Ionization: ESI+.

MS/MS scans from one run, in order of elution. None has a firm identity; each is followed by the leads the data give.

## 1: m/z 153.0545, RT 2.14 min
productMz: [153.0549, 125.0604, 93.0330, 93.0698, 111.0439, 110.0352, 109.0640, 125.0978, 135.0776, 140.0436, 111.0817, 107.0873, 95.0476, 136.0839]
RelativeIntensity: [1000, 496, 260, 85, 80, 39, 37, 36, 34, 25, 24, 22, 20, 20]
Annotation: Likely formula C8H8O3 ([M+H]+, ion C8H9O3+). This scan alone may not settle the call.
Annotated peaks: 153.0549: C8H9O3+ (precursor) | 125.0604: C7H9O2+ (loss of CO) | 111.0439: C6H7O2+ (loss of C2H2O) | 109.0640: C7H9O+ (loss of CO2) | 93.0330: C6H5O+ (loss of C2H4O2)
Possible structures (probability): Vanillin, COc1cc(C=O)ccc1O as [M+H]+ 9% | 4-methoxy-3-methyl-5-methylidenecyclopent-3-ene-1,2-dione, C=C1C(=O)C(=O)C(C)=C1OC as [M+H]+ 3% | Pyrenocine R, COc1cc(=O)oc(CO)c1C as [M+H-H2O]+ 3% | other 85%

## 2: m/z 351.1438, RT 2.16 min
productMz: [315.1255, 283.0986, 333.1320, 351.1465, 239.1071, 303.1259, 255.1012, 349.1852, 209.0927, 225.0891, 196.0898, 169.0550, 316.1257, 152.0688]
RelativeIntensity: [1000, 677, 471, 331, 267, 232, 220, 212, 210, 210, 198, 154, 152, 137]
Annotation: Not annotated.

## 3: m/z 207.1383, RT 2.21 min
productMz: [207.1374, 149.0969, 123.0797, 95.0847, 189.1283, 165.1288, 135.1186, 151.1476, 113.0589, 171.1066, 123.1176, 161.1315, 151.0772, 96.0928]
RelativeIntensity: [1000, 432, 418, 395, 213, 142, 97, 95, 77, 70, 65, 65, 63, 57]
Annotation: The ion is C13H19O2+. This scan alone may not settle the call.
Annotated peaks: 207.1374: C13H19O2+ (precursor) | 189.1283: C13H17O+ (loss of H2O) | 151.1476: C11H19+ (loss of C2O2) | 149.0969: C10H13O+ (loss of C3H6O) | 123.1176: C9H15+ (loss of C4H4O2) | 123.0797: C8H11O+ (loss of C5H8O) | 113.0589: C6H9O2+ (loss of C7H10) | 95.0847: C7H11+ (loss of C6H8O2)
Possible structures for C13H18O2 [M+H]+ (probability): CC1=C2CCCCC(=O)C2(C)CCC1=O 13% | 4-Oxo-b-ionone, CC(=O)C=CC1=C(C)C(=O)CCC1(C)C 5% | CCC1=C2CCCC(=O)C2(C)CCC1=O 4% | other 78%

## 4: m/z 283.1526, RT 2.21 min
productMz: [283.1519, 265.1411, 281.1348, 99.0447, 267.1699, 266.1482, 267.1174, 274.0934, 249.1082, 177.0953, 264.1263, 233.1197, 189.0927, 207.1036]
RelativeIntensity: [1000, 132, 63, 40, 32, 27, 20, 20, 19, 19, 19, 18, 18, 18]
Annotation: Tentative composition C13H24NaO5+. This scan alone may not settle the call.

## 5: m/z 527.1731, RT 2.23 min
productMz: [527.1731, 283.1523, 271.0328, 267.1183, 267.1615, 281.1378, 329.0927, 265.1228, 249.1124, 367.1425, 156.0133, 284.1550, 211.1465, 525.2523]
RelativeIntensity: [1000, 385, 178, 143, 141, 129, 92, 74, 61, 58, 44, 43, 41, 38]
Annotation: Tentative composition C22H32NaO13+. This scan alone may not settle the call.

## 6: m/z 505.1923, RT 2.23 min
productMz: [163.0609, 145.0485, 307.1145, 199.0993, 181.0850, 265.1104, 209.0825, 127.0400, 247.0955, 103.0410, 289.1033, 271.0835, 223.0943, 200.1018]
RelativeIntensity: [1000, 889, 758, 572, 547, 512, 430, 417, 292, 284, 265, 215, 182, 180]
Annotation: Tentative composition C22H33O13+. This scan alone may not settle the call.

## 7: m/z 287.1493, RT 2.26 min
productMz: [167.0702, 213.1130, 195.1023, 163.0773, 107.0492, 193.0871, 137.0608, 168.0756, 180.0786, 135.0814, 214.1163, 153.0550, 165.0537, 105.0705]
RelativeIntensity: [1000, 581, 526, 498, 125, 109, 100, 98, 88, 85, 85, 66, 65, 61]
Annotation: Tentatively COc1cc(CCCO)cc(OC)c1OC(CO)CO (C14H22O6, [M+H]+). Likely class: Benzene and substituted derivatives.
Annotated peaks: 213.1130: C11H17O4+ (loss of C3H6O2) | 195.1023: C11H15O3+ (loss of C3H8O3) | 193.0871: C11H13O3+ (loss of C3H10O3) | 167.0702: C9H11O3+ (loss of C5H12O3) | 153.0550: C8H9O3+ (loss of C6H14O3) | 137.0608: C8H9O2+ (loss of C6H14O4) | 135.0814: C9H11O+ (loss of C5H12O5) | 107.0492: C7H7O+ (loss of C7H16O5) | 105.0705: C8H9+ (loss of C6H14O6)
Possible structures for C14H22O6 [M+H]+ (probability): COc1cc(CCCO)cc(OC)c1OC(CO)CO 63% | other 37%

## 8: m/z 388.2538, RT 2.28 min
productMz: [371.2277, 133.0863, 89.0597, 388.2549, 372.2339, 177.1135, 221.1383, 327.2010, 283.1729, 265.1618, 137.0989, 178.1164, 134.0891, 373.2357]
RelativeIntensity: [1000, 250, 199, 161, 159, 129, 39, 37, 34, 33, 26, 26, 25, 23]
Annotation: Tentatively Octaethylene glycol, OCCOCCOCCOCCOCCOCCOCCOCCO (C16H34O9, [M+NH4]+). This scan alone may not settle the call.
Annotated peaks: 388.2549: C16H38NO9+ (precursor) | 371.2277: C16H35O9+ (loss of NH3) | 133.0863: C6H13O3+ | 89.0597: C4H9O2+
Possible structures for C16H34O9 [M+NH4]+ (probability): Octaethylene glycol, OCCOCCOCCOCCOCCOCCOCCOCCO 56% | other 44%

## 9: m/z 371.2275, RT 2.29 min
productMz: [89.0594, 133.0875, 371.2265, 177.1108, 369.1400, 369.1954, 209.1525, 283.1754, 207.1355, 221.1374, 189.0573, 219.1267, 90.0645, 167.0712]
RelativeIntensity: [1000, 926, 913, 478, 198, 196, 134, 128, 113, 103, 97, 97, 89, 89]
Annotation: Tentative composition C16H35O9+.

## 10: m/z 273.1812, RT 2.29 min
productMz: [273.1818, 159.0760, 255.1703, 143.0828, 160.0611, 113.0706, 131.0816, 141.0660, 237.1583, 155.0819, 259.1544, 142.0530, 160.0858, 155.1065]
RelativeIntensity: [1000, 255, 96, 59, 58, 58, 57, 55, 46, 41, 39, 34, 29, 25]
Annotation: Tentative composition C13H25N2O4+.
Annotated peaks: 273.1818: C13H25N2O4+ (precursor) | 255.1703: C13H23N2O3+ (loss of H2O) | 160.0611: C6H10NO4+ (loss of C7H15N) | 159.0760: C6H11N2O3+ (loss of C7H14O) | 155.1065: C9H15O2+ (loss of C4H10N2O2) | 155.0819: C7H11N2O2+ (loss of C6H14O2) | 141.0660: C6H9N2O2+ (loss of C7H16O2) | 131.0816: C5H11N2O2+ (loss of C8H14O2) | 113.0706: C5H9N2O+ (loss of C8H16O3)

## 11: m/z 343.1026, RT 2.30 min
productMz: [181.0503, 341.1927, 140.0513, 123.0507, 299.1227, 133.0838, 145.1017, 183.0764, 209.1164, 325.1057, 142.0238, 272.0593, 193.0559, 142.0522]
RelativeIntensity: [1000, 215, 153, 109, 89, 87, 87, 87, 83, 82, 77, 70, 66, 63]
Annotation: Tentative composition C15H19O9+.
Annotated peaks: 181.0503: C9H9O4+ (loss of C6H10O5) | 145.1017: C11H13+ (loss of C4H6O9)

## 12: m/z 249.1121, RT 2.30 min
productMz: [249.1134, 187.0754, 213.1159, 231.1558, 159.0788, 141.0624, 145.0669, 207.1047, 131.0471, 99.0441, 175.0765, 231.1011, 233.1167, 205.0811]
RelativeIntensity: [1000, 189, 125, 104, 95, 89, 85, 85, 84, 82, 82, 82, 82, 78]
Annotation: Tentative composition C14H17O4+.

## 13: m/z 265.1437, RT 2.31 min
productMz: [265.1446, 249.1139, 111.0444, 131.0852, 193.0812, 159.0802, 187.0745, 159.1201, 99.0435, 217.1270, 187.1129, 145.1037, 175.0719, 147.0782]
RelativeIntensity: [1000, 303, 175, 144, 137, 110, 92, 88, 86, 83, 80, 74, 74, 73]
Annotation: The ion is C15H21O4+.

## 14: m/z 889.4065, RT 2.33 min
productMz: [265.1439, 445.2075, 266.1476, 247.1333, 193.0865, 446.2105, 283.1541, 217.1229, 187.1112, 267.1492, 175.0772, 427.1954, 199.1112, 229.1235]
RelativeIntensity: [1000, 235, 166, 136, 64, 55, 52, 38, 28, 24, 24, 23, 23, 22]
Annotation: Tentative composition C42H65O20+.
Annotated peaks: 445.2075: C21H33O10+ | 283.1541: C15H23O5+ | 265.1439: C15H21O4+ | 247.1333: C15H19O3+ | 193.0865: C11H13O3+

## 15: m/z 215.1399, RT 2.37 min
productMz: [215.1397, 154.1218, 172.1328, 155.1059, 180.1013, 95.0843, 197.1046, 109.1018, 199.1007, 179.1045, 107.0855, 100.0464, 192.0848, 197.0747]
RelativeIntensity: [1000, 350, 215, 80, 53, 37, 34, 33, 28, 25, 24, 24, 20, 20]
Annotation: The ion is C10H19N2O3+. This scan alone may not settle the call.

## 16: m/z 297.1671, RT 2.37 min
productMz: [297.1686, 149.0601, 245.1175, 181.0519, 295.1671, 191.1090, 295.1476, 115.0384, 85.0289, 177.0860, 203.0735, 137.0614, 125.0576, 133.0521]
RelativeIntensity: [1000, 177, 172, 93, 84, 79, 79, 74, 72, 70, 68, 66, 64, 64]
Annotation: Low-mass fragments fit 85.0289 C4H5O2+.

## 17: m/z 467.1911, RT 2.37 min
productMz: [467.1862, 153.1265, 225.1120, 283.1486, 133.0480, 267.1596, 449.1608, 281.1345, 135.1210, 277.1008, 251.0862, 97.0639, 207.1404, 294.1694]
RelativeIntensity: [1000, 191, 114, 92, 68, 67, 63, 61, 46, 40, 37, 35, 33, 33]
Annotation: Unassigned.

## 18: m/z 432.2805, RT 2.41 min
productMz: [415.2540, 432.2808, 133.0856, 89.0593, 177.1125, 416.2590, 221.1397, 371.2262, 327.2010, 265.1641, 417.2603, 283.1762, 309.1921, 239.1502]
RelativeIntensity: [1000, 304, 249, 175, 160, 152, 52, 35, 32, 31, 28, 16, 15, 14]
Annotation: Likely Nonaethylene glycol, OCCOCCOCCOCCOCCOCCOCCOCCOCCO (C18H38O10, [M+NH4]+). Likely class: Organooxygen compounds.
Annotated peaks: 432.2808: C18H42NO10+ (precursor) | 415.2540: C18H39O10+ (loss of NH3) | 177.1125: C8H17O4+ (*CCOCCOCCOCCO) | 133.0856: C6H13O3+ (*CCOCCOCCO) | 89.0593: C4H9O2+ (*CCOCCO)
Possible structures for C18H38O10 [M+NH4]+ (probability): Nonaethylene glycol, OCCOCCOCCOCCOCCOCCOCCOCCOCCO 87% | other 13%

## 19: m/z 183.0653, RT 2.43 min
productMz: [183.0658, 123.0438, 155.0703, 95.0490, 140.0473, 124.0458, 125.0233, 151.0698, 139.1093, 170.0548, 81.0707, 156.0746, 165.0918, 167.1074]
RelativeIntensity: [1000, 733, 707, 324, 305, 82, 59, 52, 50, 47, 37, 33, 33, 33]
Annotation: Tentatively Syringaldehyde, COc1cc(C=O)cc(OC)c1O (C9H10O4, [M+H]+). Likely class: Phenols.
Annotated peaks: 183.0658: C9H11O4+ (precursor) | 155.0703: C8H11O3+ (loss of CO) | 140.0473: C7H8O3+• | 125.0233: C6H5O3+ (loss of C3H6O) | 123.0438: C7H7O2+ (loss of C2H4O2) | 95.0490: C6H7O+ (loss of C3H4O3) | 81.0707: C6H9+ (loss of C3H2O4)
Possible structures for C9H10O4 [M+H]+ (probability): Syringaldehyde, COc1cc(C=O)cc(OC)c1O 69% | other 31%

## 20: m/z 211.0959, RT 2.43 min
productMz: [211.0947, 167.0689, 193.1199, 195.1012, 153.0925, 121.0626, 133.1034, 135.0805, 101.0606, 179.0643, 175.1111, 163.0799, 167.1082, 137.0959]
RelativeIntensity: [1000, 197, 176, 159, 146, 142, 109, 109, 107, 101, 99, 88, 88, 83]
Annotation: Neutral losses: C2H2O3 to 137.0959. Low-mass fragments fit 137.0959 C9H13O+, 135.0805 C9H11O+.

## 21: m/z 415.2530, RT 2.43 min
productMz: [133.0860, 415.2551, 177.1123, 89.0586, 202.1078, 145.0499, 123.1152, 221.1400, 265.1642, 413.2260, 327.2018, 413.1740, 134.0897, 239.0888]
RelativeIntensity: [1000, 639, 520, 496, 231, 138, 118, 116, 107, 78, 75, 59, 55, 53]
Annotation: Likely Nonaethylene glycol, OCCOCCOCCOCCOCCOCCOCCOCCOCCO (C18H38O10, [M+H]+). This scan alone may not settle the call.
Annotated peaks: 415.2551: C18H39O10+ (precursor) | 327.2018: C14H31O8+ (*OCCOCCOCCOCCOCCOCCOCCO) | 265.1642: C12H25O6+ (*CCOCCOCCOCCOCCOCCO) | 177.1123: C8H17O4+ (*CCOCCOCCOCCO) | 145.0499: C6H9O4+ | 133.0860: C6H13O3+ (*CCOCCOCCO)
Possible structures for C18H38O10 [M+H]+ (probability): Nonaethylene glycol, OCCOCCOCCOCCOCCOCCOCCOCCOCCO 74% | OCCOCCOCCOCC(COCCO)COCCOCCOCCO 6% | OCCOCCOCCOCCOCCOCC(O)CCC(CO)(CO)CO 4% | other 16%

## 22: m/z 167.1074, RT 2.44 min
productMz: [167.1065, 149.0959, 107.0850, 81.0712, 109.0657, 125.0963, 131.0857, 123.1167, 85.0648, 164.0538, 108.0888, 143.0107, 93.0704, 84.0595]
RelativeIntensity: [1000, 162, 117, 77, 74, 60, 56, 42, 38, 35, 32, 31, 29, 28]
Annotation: Likely formula C10H14O2 ([M+H]+, ion C10H15O2+). This scan alone may not settle the call.
Annotated peaks: 167.1065: C10H15O2+ (precursor) | 149.0959: C10H13O+ (loss of H2O) | 131.0857: C10H11+ (loss of 2 H2O) | 125.0963: C8H13O+ (loss of C2H2O) | 123.1167: C9H15+ (loss of CO2) | 109.0657: C7H9O+ (loss of C3H6O) | 107.0850: C8H11+ (loss of C2H4O2) | 93.0704: C7H9+ (loss of C3H6O2) | 85.0648: C5H9O+ (loss of C5H6O)
Possible structures for C10H14O2 [M+H]+ (probability): Camphorquinone, CC12CCC(C(=O)C1=O)C2(C)C 27% | 4-(3-oxobutyl)cyclohex-3-en-1-one, CC(=O)CCC1=CCC(=O)CC1 7% | 2-butyl-3-ethenyl-2H-furan-5-one, C=CC1=CC(=O)OC1CCCC 5% | other 61%

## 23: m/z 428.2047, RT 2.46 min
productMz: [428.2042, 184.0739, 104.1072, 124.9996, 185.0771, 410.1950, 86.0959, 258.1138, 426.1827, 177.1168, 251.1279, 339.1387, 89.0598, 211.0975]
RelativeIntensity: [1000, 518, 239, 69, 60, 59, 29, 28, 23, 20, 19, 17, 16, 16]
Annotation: Probably LPC 9:1;O2, C17H34NO9P, as [M+H]+.
Annotated peaks: 428.2042: C17H35NO9P+ (precursor) | 410.1950: C17H33NO8P+ (loss of H2O) | 184.0739: C5H15NO4P+ | 124.9996: C2H6O4P+ | 104.1072: C5H14NO+ | 86.0959: C5H12N+

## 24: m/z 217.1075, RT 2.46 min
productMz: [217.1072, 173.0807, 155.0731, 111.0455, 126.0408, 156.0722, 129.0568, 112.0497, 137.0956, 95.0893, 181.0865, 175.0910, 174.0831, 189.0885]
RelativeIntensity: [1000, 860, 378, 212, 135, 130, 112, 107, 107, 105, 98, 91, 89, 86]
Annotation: The ion is C10H17O5+. This scan alone may not settle the call.

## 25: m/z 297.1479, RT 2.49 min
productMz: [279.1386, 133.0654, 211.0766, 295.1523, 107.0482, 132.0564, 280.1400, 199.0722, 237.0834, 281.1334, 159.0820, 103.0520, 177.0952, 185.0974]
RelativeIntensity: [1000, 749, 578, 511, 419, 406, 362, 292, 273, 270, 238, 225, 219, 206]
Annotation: Tentative composition C19H21O3+. This scan alone may not settle the call.

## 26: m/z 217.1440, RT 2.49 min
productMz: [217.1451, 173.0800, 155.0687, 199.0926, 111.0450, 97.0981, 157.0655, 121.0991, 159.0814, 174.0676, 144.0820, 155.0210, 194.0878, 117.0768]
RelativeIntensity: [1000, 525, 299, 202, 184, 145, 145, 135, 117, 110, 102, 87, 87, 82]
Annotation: Tentative composition C11H21O4+. This scan alone may not settle the call.

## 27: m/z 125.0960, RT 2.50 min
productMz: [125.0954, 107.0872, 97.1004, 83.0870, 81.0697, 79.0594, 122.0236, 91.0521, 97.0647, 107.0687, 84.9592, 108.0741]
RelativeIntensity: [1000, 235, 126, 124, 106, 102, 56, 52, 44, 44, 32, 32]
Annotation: The ion is C8H13O+. This scan alone may not settle the call.

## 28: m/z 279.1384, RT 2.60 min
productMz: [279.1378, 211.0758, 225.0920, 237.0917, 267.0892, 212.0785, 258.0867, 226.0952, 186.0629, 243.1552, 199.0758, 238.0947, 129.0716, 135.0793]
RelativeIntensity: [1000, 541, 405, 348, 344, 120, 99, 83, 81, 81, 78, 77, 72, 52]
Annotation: Likely formula C19H18O2 ([M+H]+, ion C19H19O2+).
Annotated peaks: 279.1378: C19H19O2+ (precursor) | 237.0917: C16H13O2+ (loss of C3H6) | 225.0920: C15H13O2+ (loss of C4H6) | 211.0758: C14H11O2+ (loss of C5H8) | 199.0758: C13H11O2+ (loss of C6H8)

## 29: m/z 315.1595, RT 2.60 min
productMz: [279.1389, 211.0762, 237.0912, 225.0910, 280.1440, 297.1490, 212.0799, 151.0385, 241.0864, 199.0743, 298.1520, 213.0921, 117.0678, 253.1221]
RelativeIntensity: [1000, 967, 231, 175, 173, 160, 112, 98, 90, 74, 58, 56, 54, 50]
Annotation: [M+H]+ of C19H22O4; a weak lead is Oc1ccc2cc1Oc1ccc(cc1)CCC(O)CC(O)CC2 or something close to it.
Annotated peaks: 297.1490: C19H21O3+ (loss of H2O) | 279.1389: C19H19O2+ (loss of 2 H2O) | 253.1221: C17H17O2+ (loss of C2H6O2) | 241.0864: C15H13O3+ (loss of C4H10O) | 237.0912: C16H13O2+ (loss of C3H10O2) | 225.0910: C15H13O2+ (loss of C4H10O2) | 213.0921: C14H13O2+ (loss of C5H10O2) | 211.0762: C14H11O2+ (loss of C5H12O2) | 151.0385: C8H7O3+ (loss of C11H16O)
Possible structures for C19H22O4 [M+H]+ (probability): Oc1ccc2cc1Oc1ccc(cc1)CCC(O)CC(O)CC2 28% | Oc1ccc2cc1Oc1ccc(cc1)CCCCC(O)C(O)C2 (in silico) 4% | Oc1ccc2cc1Oc1ccc(cc1)C(O)CCCC(O)CC2 4% | Oc1ccc2cc1Oc1ccc(cc1)C(O)CC(O)CCCC2 3% | other 61%
